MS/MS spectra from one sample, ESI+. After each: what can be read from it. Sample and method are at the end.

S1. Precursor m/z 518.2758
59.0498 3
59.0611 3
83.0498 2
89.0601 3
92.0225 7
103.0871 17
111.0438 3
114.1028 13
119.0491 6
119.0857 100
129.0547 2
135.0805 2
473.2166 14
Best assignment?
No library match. Candidate ion formulas, none certain: C29H36N5O4+ (score 0.09, explains 71%). Fragments with one fitting formula: 119.0857 C9H11+, 119.0491 C8H7O+, 114.1028 C5H12N3+, 103.0871 C4H11N2O+. Retention time: 2.3 min.

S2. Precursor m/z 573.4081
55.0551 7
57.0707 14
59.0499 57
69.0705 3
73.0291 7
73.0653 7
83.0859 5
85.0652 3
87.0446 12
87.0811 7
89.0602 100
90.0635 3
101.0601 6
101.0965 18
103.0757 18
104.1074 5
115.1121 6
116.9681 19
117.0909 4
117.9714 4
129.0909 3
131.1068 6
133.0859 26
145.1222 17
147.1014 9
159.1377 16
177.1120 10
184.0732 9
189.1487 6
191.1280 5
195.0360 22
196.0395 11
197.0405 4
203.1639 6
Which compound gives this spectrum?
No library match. No formula scored well. Fragments with one fitting formula: 133.0859 C6H13O3+, 131.1068 C7H15O2+, 115.1121 C7H15O+, 104.1074 C5H14NO+, 103.0757 C5H11O2+, 101.0965 C6H13O+, 101.0601 C5H9O2+, 89.0602 C4H9O2+, 87.0811 C5H11O+, 87.0446 C4H7O2+, 83.0859 C6H11+, 73.0653 C4H9O+, 73.0291 C3H5O2+. Often a marker: 133.0859 (polyethylene glycol unit), 89.0602 (polyethylene glycol unit); isomers are possible. Retention time: 2.1 min.

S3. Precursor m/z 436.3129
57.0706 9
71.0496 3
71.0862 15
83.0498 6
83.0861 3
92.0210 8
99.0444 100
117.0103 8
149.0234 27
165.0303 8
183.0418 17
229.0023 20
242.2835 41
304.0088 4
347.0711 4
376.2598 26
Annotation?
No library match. No formula scored well. Fragments with one fitting formula: 149.0234 C8H5O3+, 99.0444 C5H7O2+, 83.0498 C5H7O+, 71.0862 C5H11+. Often a marker: 149.0234 (phthalate); isomers are possible. Retention time: 3.1 min.

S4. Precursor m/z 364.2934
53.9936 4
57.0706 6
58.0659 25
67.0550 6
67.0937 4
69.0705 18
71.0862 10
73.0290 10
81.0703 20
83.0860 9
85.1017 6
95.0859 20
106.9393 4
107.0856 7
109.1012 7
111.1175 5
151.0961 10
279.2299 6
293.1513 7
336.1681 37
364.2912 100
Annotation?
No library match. No formula scored well. Fragments with one fitting formula: 111.1175 C8H15+, 109.1012 C8H13+, 107.0856 C8H11+, 95.0859 C7H11+, 85.1017 C6H13+, 83.0860 C6H11+, 81.0703 C6H9+, 73.0290 C3H5O2+, 71.0862 C5H11+, 69.0705 C5H9+. Retention time: 4.6 min.

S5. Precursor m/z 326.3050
55.0550 7 C4H7+
57.0707 26 C4H9+
62.0609 25 C2H8NO+
67.0549 13 C5H7+
69.0705 26 C5H9+
70.0737 4
71.0862 25 C5H11+
81.0704 9 C6H9+
83.0859 24 C6H11+
84.0891 4
85.1015 6 C6H13+
89.0952 3
92.0220 7
95.0861 24 C7H11+
97.1014 23 C7H13+
98.9846 23
109.1013 23 C8H13+
123.1173 5 C9H15+
174.9917 8
229.7554 4
256.2982 5
267.2677 7
284.3308 18
298.3099 73
309.2774 15
318.7454 4
326.3055 100 C20H40NO2+ precursor
Identity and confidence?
Composition C20H40NO2+; not identified further. Retention time: 4.6 min.

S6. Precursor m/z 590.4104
59.0499 38 C3H7O+
73.0290 5 C3H5O2+
73.0654 3
87.0446 12 C4H7O2+
89.0602 98 C4H9O2+
90.0636 3
101.0600 10 C5H9O2+
103.0757 22 C5H11O2+
117.0550 4
117.0913 3
131.0705 3
133.0859 39 C6H13O3+
147.1013 16 C7H15O3+
161.1174 3
164.0704 7 C9H10NO2+
177.1121 9 C8H17O4+
180.1019 3
184.0736 3
191.1273 8
205.1443 3
235.1547 2
249.1707 3
307.1142 2
343.1648 100
351.2381 2
466.2314 5
467.2407 3
573.3848 13 C27H57O12+ (loss of NH3)
574.3878 2
590.4104 16 C27H60NO12+ precursor
What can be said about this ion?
Likely formula C27H56O12 ([M+NH4]+, ion C27H60NO12+). Class: Organooxygen compounds. Retention time: 1.8 min.

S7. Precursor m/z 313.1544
58.0659 8 C3H8N+
60.0815 5 C3H10N+
76.0763 4 C3H10NO+
85.0289 50 C4H5O2+
89.0602 2
103.0546 3
118.0863 5 C5H12NO2+
120.0808 100 C8H10N+
121.0843 4
140.1430 5
166.0860 7 C9H12NO2+
255.1590 2
313.1562 9 C18H21N2O3+ precursor
Best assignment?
Likely Phe-Phe, NC(Cc1ccccc1)C(=O)NC(Cc1ccccc1)C(=O)O or a close isomer (C18H20N2O3, [M+H]+). Class: Carboxylic acids and derivatives. Retention time: 1.7 min.
Structure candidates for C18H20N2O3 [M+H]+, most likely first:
  Phe-Phe, NC(Cc1ccccc1)C(=O)NC(Cc1ccccc1)C(=O)O 85%
  other 15%

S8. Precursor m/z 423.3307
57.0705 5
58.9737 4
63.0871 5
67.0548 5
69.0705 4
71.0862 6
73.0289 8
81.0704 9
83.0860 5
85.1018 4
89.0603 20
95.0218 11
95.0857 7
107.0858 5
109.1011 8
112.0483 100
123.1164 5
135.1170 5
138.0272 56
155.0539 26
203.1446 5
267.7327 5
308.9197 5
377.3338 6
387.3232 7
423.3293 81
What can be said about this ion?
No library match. No formula scored well. Fragments with one fitting formula: 135.1170 C10H15+, 109.1011 C8H13+, 95.0857 C7H11+, 89.0603 C4H9O2+, 81.0704 C6H9+, 73.0289 C3H5O2+, 71.0862 C5H11+, 57.0705 C4H9+. Often a marker: 89.0603 (polyethylene glycol unit); isomers are possible. Retention time: 5.8 min.

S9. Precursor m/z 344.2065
58.0660 8 C3H8N+
60.0815 2
69.0342 2
83.0496 2
85.0290 8 C4H5O2+
87.0447 9 C4H7O2+
89.0602 100 C4H9O2+
92.0209 2
99.0446 3
100.1126 4
107.0859 5 C8H11+
114.0664 9
123.1166 4 C9H15+
129.0548 3
133.0858 51 C6H13O3+
135.0805 13 C9H11O+
140.1430 4 C9H18N+
144.1020 3
150.0661 3
165.0756 6 C6H13O5+
177.1122 14 C8H17O4+
194.0565 6
196.0581 2
226.0827 11
237.0499 25
238.0529 5
299.1483 2
301.0210 16
302.0231 3
327.2010 72
328.2053 3
344.2064 5 C17H30NO6+ precursor
What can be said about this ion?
Tentative composition C17H30NO6+. Retention time: 1.7 min.

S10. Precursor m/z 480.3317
57.0707 10 C4H9+
59.0498 9 C3H7O+
81.0704 8 C6H9+
89.0602 22
90.0554 64 C3H8NO2+
95.0857 9 C7H11+
102.1279 4 C6H16N+
104.1072 17 C5H14NO+
105.0700 5 C8H9+
119.0854 10 C9H11+
128.0701 14 C6H10NO2+
133.0857 7
159.1170 11 C12H15+
171.1166 5 C13H15+
172.0969 18 C8H14NO3+
199.1479 9 C15H19+
209.1320 21
211.1474 7
213.1637 10 C16H21+
227.1423 15
227.1791 9 C17H23+
287.1379 8
292.2019 12
295.2420 5
299.1378 10 C14H21NO6+•
319.2409 31
337.2523 48
338.2550 9
376.2584 80
377.2619 33
426.2997 100 C24H42O6+•
427.3045 15
440.1794 5
444.3118 33 C27H42NO4+ (loss of 2 H2O)
445.3204 10
462.3288 7
Best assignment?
Likely Ala-CA, CC(NC(=O)CCC(C)C1CCC2C3C(O)CC4CC(O)CCC4(C)C3CC(O)C12C)C(=O)O or a close isomer (C27H45NO6, [M+H]+). Class: Steroids and steroid derivatives. Retention time: 2.0 min.
Structure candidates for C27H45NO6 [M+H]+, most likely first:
  Cholylsarcosine, CC(CCC(=O)N(C)CC(=O)O)C1CCC2C3C(O)CC4CC(O)CCC4(C)C3CC(O)C12C 9%
  Ala-CA, CC(NC(=O)CCC(C)C1CCC2C3C(O)CC4CC(O)CCC4(C)C3CC(O)C12C)C(=O)O 5%
  CC(CCC(=O)NCCC(=O)O)C1CCC2C3C(O)CC4CC(O)CCC4(C)C3CC(O)C12C 5%
  other 81%

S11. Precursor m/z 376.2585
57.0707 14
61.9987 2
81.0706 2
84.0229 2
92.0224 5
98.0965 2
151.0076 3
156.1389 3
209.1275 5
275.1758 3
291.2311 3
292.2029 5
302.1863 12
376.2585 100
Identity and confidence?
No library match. No formula scored well. Fragments with one fitting formula: 156.1389 C9H18NO+, 98.0965 C6H12N+. Retention time: 3.1 min.

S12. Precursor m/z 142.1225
58.0659 35 C3H8N+ (loss of C5H8O)
60.0451 3
71.0609 6
72.0450 7 C3H6NO+ (loss of C5H10)
83.0860 7 C6H11+ (loss of C2H5NO)
84.0813 100 C5H10N+ (loss of C3H6O)
92.0228 5
100.1125 2
142.1225 64 C8H16NO+ precursor
What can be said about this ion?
Likely formula C8H15NO ([M+H]+, ion C8H16NO+). Retention time: 4.8 min.

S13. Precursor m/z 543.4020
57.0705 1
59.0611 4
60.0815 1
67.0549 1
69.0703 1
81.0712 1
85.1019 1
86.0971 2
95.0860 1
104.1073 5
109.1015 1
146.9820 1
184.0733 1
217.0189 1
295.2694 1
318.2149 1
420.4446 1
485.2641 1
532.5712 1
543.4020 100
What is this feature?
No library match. No formula scored well. Fragments with one fitting formula: 109.1015 C8H13+, 104.1073 C5H14NO+, 95.0860 C7H11+, 86.0971 C5H12N+, 85.1019 C6H13+, 69.0703 C5H9+, 67.0549 C5H7+, 57.0705 C4H9+. Often a marker: 104.1073 (choline); isomers are possible. Retention time: 5.7 min.

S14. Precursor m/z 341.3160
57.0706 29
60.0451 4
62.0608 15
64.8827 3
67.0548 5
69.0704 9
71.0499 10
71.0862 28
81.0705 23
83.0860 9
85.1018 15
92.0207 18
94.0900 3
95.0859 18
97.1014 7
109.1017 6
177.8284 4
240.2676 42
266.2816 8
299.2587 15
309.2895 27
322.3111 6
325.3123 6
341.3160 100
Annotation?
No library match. No formula scored well. Fragments with one fitting formula: 109.1017 C8H13+, 97.1014 C7H13+, 95.0859 C7H11+, 85.1018 C6H13+, 83.0860 C6H11+, 81.0705 C6H9+, 71.0862 C5H11+, 69.0704 C5H9+, 67.0548 C5H7+. Retention time: 6.3 min.

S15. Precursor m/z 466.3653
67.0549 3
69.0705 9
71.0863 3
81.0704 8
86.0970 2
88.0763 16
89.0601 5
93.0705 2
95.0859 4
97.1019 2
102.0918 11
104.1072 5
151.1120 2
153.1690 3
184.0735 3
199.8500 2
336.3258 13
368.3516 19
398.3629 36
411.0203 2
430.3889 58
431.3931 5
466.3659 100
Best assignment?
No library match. No formula scored well. Losses from the precursor: HCl to 430.3889. Fragments with one fitting formula: 104.1072 C5H14NO+, 102.0918 C5H12NO+, 95.0859 C7H11+, 89.0601 C4H9O2+, 88.0763 C4H10NO+, 81.0704 C6H9+, 69.0705 C5H9+, 67.0549 C5H7+. Retention time: 3.2 min.

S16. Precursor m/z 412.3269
55.0550 3
57.0707 11 C4H9+
59.0499 100 C3H7O+
60.0815 2
83.0860 3
85.0290 16 C4H5O2+
87.0446 2
87.0809 3
89.0602 26 C4H9O2+
95.0859 2
100.1124 17
101.0603 3
101.0964 2
103.0759 12 C5H11O2+
109.1018 2
115.1119 11 C7H15O+
117.0912 3
119.0857 27 C9H11+
133.0650 3
133.0858 4
147.1009 3
159.1377 6 C9H19O2+
173.1536 11 C10H21O2+
217.0178 35
218.0211 28
261.1113 2
395.3000 13
Best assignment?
Tentative composition C20H46NO7+. A better scan would help confirm this. Retention time: 2.3 min.

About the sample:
Species: Homo sapiens
Acquired on: Q-Exactive MS
Study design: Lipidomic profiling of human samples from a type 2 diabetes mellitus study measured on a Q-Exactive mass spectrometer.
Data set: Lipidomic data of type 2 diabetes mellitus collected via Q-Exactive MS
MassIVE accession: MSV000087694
